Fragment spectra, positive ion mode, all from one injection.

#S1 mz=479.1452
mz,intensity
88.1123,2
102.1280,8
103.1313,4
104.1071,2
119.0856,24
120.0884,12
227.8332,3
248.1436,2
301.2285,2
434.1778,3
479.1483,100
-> Tentative composition C25H28KO7+. Another ion of the same compound would help confirm this. RT = 1.3 min Collision energy 25.

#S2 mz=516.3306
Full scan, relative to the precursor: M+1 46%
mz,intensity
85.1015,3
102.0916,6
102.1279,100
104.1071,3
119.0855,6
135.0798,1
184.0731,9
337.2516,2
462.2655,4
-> Candidate ion formulas, none certain: C30H46NO6+, score 0.89. Under C30H46NO6+: assigned ions: 119.0855 C9H11+, 102.1279 C6H16N+, 102.0916 C5H12NO+. RT = 1.3 min Collision energy 25.

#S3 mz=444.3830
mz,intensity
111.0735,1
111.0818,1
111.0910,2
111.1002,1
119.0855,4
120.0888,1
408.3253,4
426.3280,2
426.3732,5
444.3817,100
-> Mass differences fit H2O to 426.3732. Fragments with one fitting formula: 119.0855 C9H11+. The spectrum may be mixed. RT = 1.3 min Collision energy 25.

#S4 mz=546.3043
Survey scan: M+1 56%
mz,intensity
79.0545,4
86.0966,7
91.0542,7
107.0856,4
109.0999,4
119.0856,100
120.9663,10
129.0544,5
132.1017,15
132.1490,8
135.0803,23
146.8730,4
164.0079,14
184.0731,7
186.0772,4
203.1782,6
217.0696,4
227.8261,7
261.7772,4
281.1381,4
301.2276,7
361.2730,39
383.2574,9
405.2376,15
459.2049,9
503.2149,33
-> Fragments with one fitting formula: 119.0856 C9H11+, 91.0542 C7H7+, 86.0966 C5H12N+. RT = 1.4 min Collision energy 25.

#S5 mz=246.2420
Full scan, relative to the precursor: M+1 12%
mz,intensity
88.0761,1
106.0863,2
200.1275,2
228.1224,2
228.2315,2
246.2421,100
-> Tentative composition C14H32NO2+. Confidence 0.76. RT = 1.3 min Collision energy 25.
Peak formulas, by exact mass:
  m/z 228.2315 C14H30NO+ (H2O lost)
  m/z 246.2421 C14H32NO2+ (precursor)

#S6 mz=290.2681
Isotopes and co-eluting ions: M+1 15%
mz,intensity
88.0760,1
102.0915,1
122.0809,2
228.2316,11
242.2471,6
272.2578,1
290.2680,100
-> C16H36NO3+; most likely C16H35NO3 as [M+H]+. No structure assigned. Confidence 0.79. RT = 1.3 min Collision energy 25.
Ranked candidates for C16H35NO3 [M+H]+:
  N,N-bis(2-hydroxyethyl)dodecan-1-amine oxide, CCCCCCCCCCCC[N+]([O-])(CCO)CCO, p=23%
  2-[decyl-[2-(2-hydroxyethoxy)ethyl]amino]ethanol, CCCCCCCCCCN(CCO)CCOCCO, p=21%
  1-[bis(2-hydroxyethyl)amino]dodecan-2-ol, CCCCCCCCCCC(O)CN(CCO)CCO, p=5%
  not listed, p=51%
Peak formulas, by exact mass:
  m/z 88.0760 C4H10NO+
  m/z 102.0915 C5H12NO+ (C11H24O2 lost)
  m/z 122.0809 C4H12NO3+ (C12H24 lost)
  m/z 228.2316 C14H30NO+ (C2H6O2 lost)
  m/z 272.2578 C16H34NO2+ (H2O lost)
  m/z 290.2680 C16H36NO3+ (precursor)

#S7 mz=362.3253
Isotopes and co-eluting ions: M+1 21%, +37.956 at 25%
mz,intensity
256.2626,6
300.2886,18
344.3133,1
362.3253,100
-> Tentative composition C20H44NO4+. A better scan would help confirm this. RT = 1.3 min Collision energy 25.

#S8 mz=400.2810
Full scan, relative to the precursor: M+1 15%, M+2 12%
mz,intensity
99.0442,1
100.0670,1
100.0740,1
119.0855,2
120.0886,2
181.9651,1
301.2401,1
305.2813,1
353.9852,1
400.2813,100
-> Tentative composition C20H43KNO4+. Another ion of the same compound would help confirm this. RT = 1.3 min Collision energy 25.

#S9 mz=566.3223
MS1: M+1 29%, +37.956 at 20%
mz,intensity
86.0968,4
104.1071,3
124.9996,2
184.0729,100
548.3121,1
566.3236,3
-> A weak lead: PC 22:5, C30H50NO8P, [M+H-H2O]+. Confidence 0.50. RT = 1.3 min Collision energy 25.
Peak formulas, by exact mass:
  m/z 184.0729 C5H15NO4P+
  m/z 566.3236 C30H49NO7P+ (precursor)

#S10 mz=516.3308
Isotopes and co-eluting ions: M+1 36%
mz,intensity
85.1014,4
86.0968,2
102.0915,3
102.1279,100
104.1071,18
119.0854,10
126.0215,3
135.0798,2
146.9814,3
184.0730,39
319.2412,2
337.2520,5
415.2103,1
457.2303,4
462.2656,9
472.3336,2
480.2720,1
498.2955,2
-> Candidate ion formulas, none certain: C30H46NO6+, score 0.80. Under C30H46NO6+: main product ions: 337.2520 C24H33O+, 119.0854 C9H11+, 104.1071 C5H14NO+, 102.1279 C6H16N+. RT = 1.4 min Collision energy 25.

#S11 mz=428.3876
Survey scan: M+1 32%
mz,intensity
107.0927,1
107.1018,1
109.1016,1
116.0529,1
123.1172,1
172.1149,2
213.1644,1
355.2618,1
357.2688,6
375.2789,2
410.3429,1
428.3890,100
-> Fragments with one fitting formula: 123.1172 C9H15+, 109.1016 C8H13+. RT = 1.4 min Collision energy 25.

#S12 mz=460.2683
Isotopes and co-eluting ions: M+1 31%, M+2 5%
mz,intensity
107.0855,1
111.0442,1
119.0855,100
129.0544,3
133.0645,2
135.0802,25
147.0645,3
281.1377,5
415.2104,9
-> Candidate ion formulas, none certain: C26H38NO6+, score 0.89. Under C26H38NO6+: fragment formulas: 415.2104 C24H31O6+, 281.1377 C15H21O5+, 135.0802 C9H11O+, 119.0855 C9H11+. RT = 1.4 min Collision energy 25.

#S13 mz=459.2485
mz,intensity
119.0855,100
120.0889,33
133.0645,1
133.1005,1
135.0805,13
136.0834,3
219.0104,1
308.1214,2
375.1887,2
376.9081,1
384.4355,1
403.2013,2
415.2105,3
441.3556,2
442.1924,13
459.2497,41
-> Candidate ion formulas, none certain: C25H35N2O6+, score 0.39. Fragments with one fitting formula: 135.0805 C9H11O+, 119.0855 C9H11+. RT = 1.3 min Collision energy 25.

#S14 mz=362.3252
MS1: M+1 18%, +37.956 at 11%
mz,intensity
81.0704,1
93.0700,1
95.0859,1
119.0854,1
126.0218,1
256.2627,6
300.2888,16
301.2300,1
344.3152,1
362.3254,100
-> C20H44NO4+; most likely C20H43NO4 as [M+H]+. No structure assigned. Confidence 0.86. RT = 1.4 min Collision energy 25.
Ranked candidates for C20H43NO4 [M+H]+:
  CCCCCCCCCCCCN(CCOCCO)CCOCCO, p=36%
  not listed, p=64%
Peak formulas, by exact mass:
  m/z 300.2888 C18H38NO2+ (C2H6O2 lost)
  m/z 344.3152 C20H42NO3+ (H2O lost)
  m/z 362.3254 C20H44NO4+ (precursor)

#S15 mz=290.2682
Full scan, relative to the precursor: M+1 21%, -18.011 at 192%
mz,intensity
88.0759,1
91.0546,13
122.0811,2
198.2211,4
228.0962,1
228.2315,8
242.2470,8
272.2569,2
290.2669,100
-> Fragments with one fitting formula: 122.0811 C4H12NO3+, 88.0759 C4H10NO+. RT = 1.4 min Collision energy 25.

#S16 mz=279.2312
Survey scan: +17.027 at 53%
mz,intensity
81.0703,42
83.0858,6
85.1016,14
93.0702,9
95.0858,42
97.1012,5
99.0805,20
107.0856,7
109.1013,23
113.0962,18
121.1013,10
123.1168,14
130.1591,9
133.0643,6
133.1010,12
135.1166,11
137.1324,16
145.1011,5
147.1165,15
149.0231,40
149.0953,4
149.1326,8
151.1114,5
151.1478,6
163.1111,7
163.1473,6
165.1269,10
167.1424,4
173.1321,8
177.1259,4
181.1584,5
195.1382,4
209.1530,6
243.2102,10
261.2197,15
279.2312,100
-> Composition C18H31O2+; not identified further. Class: Fatty Acyls. Confidence 1.00. RT = 1.3 min Collision energy 25.
Peak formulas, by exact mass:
  m/z 81.0703 C6H9+ (C12H22O2 lost)
  m/z 83.0858 C6H11+ (C12H20O2 lost)
  m/z 85.1016 C6H13+ (C12H18O2 lost)
  m/z 93.0702 C7H9+ (C11H22O2 lost)
  m/z 95.0858 C7H11+ (C11H20O2 lost)
  m/z 97.1012 C7H13+ (C11H18O2 lost)
  m/z 99.0805 C6H11O+ (C12H20O lost)
  m/z 107.0856 C8H11+ (C10H20O2 lost)
  m/z 109.1013 C8H13+ (C10H18O2 lost)
  m/z 113.0962 C7H13O+ (C11H18O lost)
  m/z 121.1013 C9H13+ (C9H18O2 lost)
  m/z 123.1168 C9H15+ (C9H16O2 lost)
  m/z 133.0643 C9H9O+ (C9H22O lost)
  m/z 133.1010 C10H13+ (C8H18O2 lost)
  m/z 135.1166 C10H15+ (C8H16O2 lost)
  m/z 137.1324 C10H17+ (C8H14O2 lost)
  m/z 145.1011 C11H13+ (C7H18O2 lost)
  m/z 147.1165 C11H15+ (C7H16O2 lost)
  m/z 149.1326 C11H17+ (C7H14O2 lost)
  m/z 151.1114 C10H15O+ (C8H16O lost)
  m/z 151.1478 C11H19+ (C7H12O2 lost)
  m/z 163.1111 C11H15O+ (C7H16O lost)
  m/z 165.1269 C11H17O+ (C7H14O lost)
  m/z 167.1424 C11H19O+ (C7H12O lost)
  m/z 181.1584 C12H21O+ (C6H10O lost)
  m/z 195.1382 C12H19O2+ (C6H12 lost)
  m/z 209.1530 C13H21O2+ (C5H10 lost)
  m/z 243.2102 C18H27+ (2 H2O lost)
  m/z 279.2312 C18H31O2+ (precursor)

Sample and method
Organism or sample type: Mus musculus
MS platform: Thermo Q Exactive Plus Orbitrap
Genotype: wild type
Method: positive mode, reversed phase C18
Treatment: 24 h fasting, no NAC
Material: liver
Title: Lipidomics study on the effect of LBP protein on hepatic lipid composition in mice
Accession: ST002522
